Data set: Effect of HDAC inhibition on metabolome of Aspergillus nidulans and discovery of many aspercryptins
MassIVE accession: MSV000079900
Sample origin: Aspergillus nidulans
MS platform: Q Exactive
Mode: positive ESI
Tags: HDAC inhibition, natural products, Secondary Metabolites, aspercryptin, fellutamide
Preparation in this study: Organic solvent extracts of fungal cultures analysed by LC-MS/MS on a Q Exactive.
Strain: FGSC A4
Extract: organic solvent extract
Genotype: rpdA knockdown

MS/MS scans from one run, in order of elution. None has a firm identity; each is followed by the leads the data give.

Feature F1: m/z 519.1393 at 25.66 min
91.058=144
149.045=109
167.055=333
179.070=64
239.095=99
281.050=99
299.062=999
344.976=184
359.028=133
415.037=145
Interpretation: Reads as siloxane background ion. Confidence 0.95.

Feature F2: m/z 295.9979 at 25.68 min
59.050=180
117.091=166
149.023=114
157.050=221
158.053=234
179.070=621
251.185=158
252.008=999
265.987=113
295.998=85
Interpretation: Likely calcium adduct ion: CaC8H13O7Cl+. Confidence 0.54.

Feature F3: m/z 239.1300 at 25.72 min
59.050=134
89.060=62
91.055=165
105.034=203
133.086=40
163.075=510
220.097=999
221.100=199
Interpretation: By mass alone: 91.055 C7H7+, 89.060 C4H9O2+, 59.050 C3H7O+. Often a marker: 91.055 (benzyl or tropylium); isomers are possible. No confident formula. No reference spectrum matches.

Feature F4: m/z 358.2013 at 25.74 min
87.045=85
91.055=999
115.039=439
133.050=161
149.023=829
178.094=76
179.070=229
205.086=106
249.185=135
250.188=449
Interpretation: C21H28NO4+; most likely C21H24O4 as [M+NH4]+. No structure assigned. Confidence 0.86.

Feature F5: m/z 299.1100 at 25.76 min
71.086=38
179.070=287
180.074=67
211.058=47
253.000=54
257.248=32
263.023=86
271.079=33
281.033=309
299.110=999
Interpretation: Losses from the precursor: C2H4 to 271.079. The ion is C12H20NaO7+.

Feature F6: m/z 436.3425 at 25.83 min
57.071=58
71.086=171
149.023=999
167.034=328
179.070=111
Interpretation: C26H46NO4+; most likely C26H42O4 as [M+NH4]+. No structure assigned. Confidence 0.92.
Ranked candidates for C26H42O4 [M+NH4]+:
  Dinonyl phthalate, CCCCCCCCCOC(=O)c1ccccc1C(=O)OCCCCCCCCC 0.11
  Octyl decyl phthalate, CCCCCCCCCCOC(=O)c1ccccc1C(=O)OCCCCCCCC 0.05
  1-O-heptyl 2-O-undecyl benzene-1,2-dicarboxylate, CCCCCCCCCCCOC(=O)c1ccccc1C(=O)OCCCCCCC 0.04
  bis(2-ethylheptyl) benzene-1,2-dicarboxylate, CCCCCC(CC)COC(=O)c1ccccc1C(=O)OCC(CC)CCCCC 0.03
  not listed 0.77

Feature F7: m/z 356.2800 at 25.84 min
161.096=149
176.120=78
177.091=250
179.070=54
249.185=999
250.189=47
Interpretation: C20H38NO4+; most likely C20H34O4 as [M+NH4]+. No structure assigned. Much of the strong signal is not assigned to this ion.

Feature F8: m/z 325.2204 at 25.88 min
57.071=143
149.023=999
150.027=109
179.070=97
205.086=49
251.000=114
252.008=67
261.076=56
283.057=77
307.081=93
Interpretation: C18H30NO4+; most likely C18H26O4 as [M+NH4]+. No structure assigned. Class: Benzene and substituted derivatives. The selected precursor is its M+1 isotope peak. Confidence 0.87.

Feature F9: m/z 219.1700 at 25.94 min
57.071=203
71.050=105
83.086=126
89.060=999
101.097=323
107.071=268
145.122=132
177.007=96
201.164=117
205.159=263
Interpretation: By mass alone: 107.071 C4H11O3+, 101.097 C6H13O+, 89.060 C4H9O2+, 83.086 C6H11+, 57.071 C4H9+. Often a marker: 89.060 (polyethylene glycol unit); isomers are possible. Ranked ion formulas (unconfirmed): C10H23N2O3+ (score 0.40, explains 59%). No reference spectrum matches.

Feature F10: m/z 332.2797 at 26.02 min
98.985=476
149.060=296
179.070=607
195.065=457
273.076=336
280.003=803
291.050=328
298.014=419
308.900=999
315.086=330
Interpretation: Tentative composition C18H38NO4+. The call may need more than this one scan. Much of the strong signal is not assigned to this ion.

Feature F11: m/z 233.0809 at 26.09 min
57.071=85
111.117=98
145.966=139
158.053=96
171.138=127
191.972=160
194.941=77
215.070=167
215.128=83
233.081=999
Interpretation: Losses from the precursor: H2O to 215.070. Tentative composition C13H13O4+.

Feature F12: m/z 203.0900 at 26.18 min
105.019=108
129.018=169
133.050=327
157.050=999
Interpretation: Losses from the precursor: C2H6O to 157.050. By mass alone: 105.019 C3H5O4+. No confident formula. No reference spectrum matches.

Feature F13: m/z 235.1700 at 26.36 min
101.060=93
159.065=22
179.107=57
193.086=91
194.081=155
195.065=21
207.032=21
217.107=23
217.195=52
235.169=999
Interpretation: Losses from the precursor: C4H8 to 179.107. C15H23O2+; most likely C15H22O2 as [M+H]+. No structure assigned.

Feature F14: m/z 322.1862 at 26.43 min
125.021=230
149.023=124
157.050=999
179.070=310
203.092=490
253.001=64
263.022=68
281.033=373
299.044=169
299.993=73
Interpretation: C14H28NO7+; most likely C14H24O7 as [M+NH4]+. No structure assigned. This scan alone may not settle the call. Confidence 0.84.
Ranked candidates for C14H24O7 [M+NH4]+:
  CCCCOC(=O)CC(O)(CC(=O)OCC)C(=O)OCC 0.14
  triethyl 2-ethoxypropane-1,2,3-tricarboxylate, CCOC(=O)CC(CC(=O)OCC)(OCC)C(=O)OCC 0.06
  diethyl 2-(diethoxymethyl)-3-formylbutanedioate, CCOC(=O)C(C=O)C(C(=O)OCC)C(OCC)OCC 0.04
  not listed 0.76

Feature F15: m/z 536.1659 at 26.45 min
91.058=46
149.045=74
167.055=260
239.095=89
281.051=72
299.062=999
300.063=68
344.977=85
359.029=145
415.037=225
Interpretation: Reads as siloxane background ion. Confidence 0.95.

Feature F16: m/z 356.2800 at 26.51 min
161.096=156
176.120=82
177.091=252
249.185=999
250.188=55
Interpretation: C20H38NO4+; most likely C20H34O4 as [M+NH4]+. No structure assigned. Much of the strong signal is not assigned to this ion.

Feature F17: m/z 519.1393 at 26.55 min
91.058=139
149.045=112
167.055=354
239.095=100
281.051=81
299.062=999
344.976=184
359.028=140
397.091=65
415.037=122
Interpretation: Reads as siloxane background ion. Confidence 0.95.

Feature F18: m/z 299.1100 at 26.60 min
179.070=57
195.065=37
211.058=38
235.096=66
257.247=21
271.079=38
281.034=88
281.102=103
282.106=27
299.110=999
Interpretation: Losses from the precursor: C2H4 to 271.079. Main product ions: 271.079 C10H16NaO7+, 179.070 C10H11O3+. The ion is C12H20NaO7+.

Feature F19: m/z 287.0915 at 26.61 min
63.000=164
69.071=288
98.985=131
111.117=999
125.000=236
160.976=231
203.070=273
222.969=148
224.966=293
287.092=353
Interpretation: Tentative composition C16H15O5+.

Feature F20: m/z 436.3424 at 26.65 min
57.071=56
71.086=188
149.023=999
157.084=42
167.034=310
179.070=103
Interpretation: C26H46NO4+; most likely C26H42O4 as [M+NH4]+. No structure assigned. Class: Benzene and substituted derivatives. Confidence 0.92.
Ranked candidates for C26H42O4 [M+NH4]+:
  Dinonyl phthalate, CCCCCCCCCOC(=O)c1ccccc1C(=O)OCCCCCCCCC 0.11
  Octyl decyl phthalate, CCCCCCCCCCOC(=O)c1ccccc1C(=O)OCCCCCCCC 0.05
  1-O-heptyl 2-O-undecyl benzene-1,2-dicarboxylate, CCCCCCCCCCCOC(=O)c1ccccc1C(=O)OCCCCCCC 0.04
  bis(2-ethylheptyl) benzene-1,2-dicarboxylate, CCCCCC(CC)COC(=O)c1ccccc1C(=O)OCC(CC)CCCCC 0.03
  not listed 0.77

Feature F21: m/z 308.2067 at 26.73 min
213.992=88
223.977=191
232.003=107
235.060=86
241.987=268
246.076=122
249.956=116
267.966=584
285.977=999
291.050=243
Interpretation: Tentative composition C14H30NO6+. This scan alone may not settle the call. Much of the strong signal is not assigned to this ion.

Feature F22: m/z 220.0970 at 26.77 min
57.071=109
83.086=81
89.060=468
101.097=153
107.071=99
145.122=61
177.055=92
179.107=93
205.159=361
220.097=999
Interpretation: Peaks explained: 177.055 C10H9O3+, 83.086 C6H11+, 57.071 C4H9+. Tentative composition C12H14NO3+.

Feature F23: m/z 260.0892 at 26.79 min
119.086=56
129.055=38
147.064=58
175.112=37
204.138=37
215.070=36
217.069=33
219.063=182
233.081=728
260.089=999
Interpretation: Tentative composition C12H15NNaO4+.

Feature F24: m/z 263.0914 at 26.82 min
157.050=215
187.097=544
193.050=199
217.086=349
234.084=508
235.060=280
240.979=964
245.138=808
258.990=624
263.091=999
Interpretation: Losses from the precursor: C2H4 to 235.060, CH2O2 to 217.086. Fragments: 235.060 C12H11O5+, 217.086 C13H13O3+. C14H15O5+; most likely C14H14O5 as [M+H]+. No structure assigned.

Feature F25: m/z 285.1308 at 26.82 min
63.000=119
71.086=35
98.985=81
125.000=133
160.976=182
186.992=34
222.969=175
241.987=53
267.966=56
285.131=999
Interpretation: By mass alone: 71.086 C5H11+. No confident formula. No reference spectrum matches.

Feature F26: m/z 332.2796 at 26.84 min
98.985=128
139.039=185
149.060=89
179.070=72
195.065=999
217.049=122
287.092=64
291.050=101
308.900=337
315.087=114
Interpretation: Tentative composition C18H38NO4+. The call may need more than this one scan. Much of the strong signal is not assigned to this ion.

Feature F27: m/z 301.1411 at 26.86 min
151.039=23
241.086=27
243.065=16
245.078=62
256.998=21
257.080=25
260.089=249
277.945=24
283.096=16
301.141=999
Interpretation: Losses from the precursor: C4H8 to 245.078. Assigned ions: 257.080 C13H14NaO4+, 245.078 C12H14NaO4+, 151.039 C8H7O3+. C16H22NaO4+; most likely C16H22O4 as [M+Na]+. No structure assigned.

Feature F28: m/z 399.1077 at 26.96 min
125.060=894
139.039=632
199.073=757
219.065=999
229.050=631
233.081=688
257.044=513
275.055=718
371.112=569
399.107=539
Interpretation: Losses from the precursor: CO to 371.112. Fragments: 275.055 C14H11O6+, 233.081 C13H13O4+, 219.065 C12H11O4+, 125.060 C7H9O2+. C21H19O8+; most likely C21H18O8 as [M+H]+. No structure assigned. Confidence 0.88.

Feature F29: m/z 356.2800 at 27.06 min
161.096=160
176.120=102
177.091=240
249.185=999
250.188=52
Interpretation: Fragment formulas: 177.091 C11H13O2+, 161.096 C11H13O+. Tentative composition C20H38NO4+. Much of the strong signal is not assigned to this ion.

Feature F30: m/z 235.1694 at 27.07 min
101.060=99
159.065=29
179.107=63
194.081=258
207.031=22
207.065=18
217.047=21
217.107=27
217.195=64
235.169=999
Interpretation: Losses from the precursor: C4H8 to 179.107. C15H23O2+; most likely C15H22O2 as [M+H]+. No structure assigned.
